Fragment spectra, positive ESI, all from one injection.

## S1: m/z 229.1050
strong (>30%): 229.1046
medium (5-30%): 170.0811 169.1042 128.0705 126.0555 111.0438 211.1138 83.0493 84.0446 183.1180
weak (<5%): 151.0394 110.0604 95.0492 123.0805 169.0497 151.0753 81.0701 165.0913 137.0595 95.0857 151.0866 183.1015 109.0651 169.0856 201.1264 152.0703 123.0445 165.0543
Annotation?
Low-mass fragments fit 151.0866 C8H11N2O+, 110.0604 C6H8NO+, 84.0446 C4H6NO+. Observed at 105 s.

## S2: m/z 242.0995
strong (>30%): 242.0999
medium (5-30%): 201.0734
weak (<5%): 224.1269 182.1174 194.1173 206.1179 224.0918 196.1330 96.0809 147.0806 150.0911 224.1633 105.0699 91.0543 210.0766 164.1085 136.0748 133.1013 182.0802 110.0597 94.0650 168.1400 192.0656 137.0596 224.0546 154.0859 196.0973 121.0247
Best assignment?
The ion is C9H17NNaO5+. Another ion of the same compound would help confirm this. Observed at 102 s.

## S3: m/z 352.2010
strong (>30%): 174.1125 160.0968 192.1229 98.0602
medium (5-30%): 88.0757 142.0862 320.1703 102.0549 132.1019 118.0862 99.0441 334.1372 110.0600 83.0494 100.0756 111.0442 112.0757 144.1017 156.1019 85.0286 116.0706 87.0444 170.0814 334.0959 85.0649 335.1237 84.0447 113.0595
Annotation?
Low-mass fragments fit 174.1125 C8H16NO3+, 160.0968 C7H14NO3+, 102.0549 C4H8NO2+, 98.0602 C5H8NO+, 88.0757 C4H10NO+. Observed at 101 s.

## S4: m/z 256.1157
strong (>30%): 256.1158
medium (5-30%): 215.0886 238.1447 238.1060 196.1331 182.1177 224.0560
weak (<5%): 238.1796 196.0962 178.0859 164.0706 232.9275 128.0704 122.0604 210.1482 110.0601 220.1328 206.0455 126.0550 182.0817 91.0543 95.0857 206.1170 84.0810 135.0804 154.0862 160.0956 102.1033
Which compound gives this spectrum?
Tentative composition C10H19NNaO5+. Estimated probability 0.66. Observed at 103 s.

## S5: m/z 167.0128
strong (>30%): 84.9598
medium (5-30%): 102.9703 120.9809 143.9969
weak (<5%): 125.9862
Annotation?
Reads as inorganic or metal-containing ion. Estimated probability 0.80. Observed at 101 s.

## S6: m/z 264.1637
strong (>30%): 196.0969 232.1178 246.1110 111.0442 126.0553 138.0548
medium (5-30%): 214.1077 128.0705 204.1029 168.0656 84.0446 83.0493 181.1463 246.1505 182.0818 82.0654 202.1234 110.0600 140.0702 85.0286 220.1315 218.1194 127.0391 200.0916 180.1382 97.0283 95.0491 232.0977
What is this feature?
Unassigned. Observed at 100 s.

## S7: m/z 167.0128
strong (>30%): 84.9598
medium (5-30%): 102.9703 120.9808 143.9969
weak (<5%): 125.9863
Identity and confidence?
Reads as inorganic or metal-containing ion. Estimated probability 0.80. Observed at 96 s.

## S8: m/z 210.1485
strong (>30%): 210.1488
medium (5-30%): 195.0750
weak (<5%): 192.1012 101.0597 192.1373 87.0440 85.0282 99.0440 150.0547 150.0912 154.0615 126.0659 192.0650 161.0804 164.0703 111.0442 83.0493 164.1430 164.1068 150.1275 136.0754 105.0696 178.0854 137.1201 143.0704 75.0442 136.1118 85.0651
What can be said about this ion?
Tentative composition C12H20NO2+. Observed at 105 s.

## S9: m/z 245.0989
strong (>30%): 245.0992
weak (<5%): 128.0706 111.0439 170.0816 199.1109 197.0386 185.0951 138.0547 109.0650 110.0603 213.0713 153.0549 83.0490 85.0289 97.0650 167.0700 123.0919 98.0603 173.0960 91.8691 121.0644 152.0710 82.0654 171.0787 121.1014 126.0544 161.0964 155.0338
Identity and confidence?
Tentative composition C9H18NaO6+. A better scan would help confirm this. Observed at 97 s.

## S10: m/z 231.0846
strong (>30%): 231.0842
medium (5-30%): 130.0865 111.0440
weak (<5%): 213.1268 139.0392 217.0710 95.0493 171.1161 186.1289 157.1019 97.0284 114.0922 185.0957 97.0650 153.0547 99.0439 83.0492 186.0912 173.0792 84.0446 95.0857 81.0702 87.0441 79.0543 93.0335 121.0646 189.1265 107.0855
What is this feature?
Low-mass fragments fit 171.1161 C13H15+, 157.1019 C12H13+, 139.0392 C7H7O3+, 111.0440 C6H7O2+, 95.0493 C6H7O+. Observed at 99 s.

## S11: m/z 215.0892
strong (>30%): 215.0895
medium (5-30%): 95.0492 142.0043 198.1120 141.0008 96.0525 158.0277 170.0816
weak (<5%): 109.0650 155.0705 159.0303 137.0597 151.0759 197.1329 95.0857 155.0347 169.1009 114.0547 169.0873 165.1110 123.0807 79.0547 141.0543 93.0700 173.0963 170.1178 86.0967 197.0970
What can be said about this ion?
Low-mass fragments fit 170.0816 C8H12NO3+, 169.1009 C13H13+, 155.0347 C7H7O4+, 79.0547 C6H7+. Observed at 106 s.

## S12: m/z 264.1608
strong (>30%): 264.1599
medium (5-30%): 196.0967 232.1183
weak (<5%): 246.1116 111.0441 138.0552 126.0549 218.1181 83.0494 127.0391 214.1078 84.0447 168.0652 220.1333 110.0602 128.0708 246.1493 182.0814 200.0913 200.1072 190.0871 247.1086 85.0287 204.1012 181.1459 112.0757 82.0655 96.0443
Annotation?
Tentative composition C15H22NO3+. Estimated probability 0.81. Observed at 101 s.

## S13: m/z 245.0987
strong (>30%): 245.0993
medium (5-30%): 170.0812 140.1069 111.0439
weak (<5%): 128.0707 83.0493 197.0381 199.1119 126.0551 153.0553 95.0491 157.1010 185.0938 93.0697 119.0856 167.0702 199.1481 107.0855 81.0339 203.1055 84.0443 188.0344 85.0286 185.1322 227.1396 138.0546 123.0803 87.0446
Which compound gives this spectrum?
Low-mass fragments fit 157.1010 C12H13+, 119.0856 C9H11+, 95.0491 C6H7O+, 93.0697 C7H9+, 83.0493 C5H7O+. Observed at 103 s.

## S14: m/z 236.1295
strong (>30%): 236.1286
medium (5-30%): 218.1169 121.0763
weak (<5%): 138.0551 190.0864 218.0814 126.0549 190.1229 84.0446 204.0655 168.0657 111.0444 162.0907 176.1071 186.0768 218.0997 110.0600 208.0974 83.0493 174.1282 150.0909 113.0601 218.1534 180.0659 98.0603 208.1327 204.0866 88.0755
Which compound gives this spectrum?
Tentative composition C13H18NO3+. A better scan would help confirm this. Estimated probability 0.80. Observed at 100 s.

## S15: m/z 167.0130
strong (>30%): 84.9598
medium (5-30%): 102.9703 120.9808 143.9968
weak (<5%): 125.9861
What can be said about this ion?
Reads as inorganic or metal-containing ion. Estimated probability 0.80. Observed at 106 s.

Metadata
Source given for the study: environmental samples
MS platform: Q Exactive
Study design: Dissolved organic matter was collected from the Eastern Tropical North Pacific oxygen minimum zone on cruises, plus Station M and GOSHIP samples. The design covers depth profiles, OMZ, oxycline and surface waters, and incubation experiments.
Sample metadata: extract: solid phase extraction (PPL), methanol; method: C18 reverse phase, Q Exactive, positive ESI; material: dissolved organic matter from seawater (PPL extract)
Study: Lab ETNP 2017 and 2018
Keywords: DOM, marine metabolomes
MassIVE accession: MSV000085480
